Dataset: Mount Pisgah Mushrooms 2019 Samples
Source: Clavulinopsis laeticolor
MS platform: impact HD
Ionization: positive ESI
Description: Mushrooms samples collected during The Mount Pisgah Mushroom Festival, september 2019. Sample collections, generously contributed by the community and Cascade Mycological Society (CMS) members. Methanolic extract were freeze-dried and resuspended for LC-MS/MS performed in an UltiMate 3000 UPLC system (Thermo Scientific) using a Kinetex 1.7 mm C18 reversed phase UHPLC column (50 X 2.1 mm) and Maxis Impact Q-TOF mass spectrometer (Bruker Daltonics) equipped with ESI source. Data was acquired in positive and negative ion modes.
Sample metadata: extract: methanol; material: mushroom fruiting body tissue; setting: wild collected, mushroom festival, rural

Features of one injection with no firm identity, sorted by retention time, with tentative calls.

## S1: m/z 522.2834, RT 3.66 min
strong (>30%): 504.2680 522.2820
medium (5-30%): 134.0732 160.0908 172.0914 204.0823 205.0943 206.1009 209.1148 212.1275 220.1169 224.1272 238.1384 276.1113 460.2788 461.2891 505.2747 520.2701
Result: Unassigned.

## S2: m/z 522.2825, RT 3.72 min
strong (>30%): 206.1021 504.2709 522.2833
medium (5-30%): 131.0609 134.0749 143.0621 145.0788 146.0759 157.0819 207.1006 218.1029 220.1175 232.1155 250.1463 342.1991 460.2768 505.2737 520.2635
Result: Losses from the precursor: H2O to 504.2709.

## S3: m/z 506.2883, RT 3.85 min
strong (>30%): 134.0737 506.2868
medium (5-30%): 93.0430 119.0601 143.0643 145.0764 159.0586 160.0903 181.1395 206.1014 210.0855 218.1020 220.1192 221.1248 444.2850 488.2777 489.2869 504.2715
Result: Losses from the precursor: H2O to 488.2777. By mass alone: 145.0764 C9H9N2+, 119.0601 C7H7N2+.
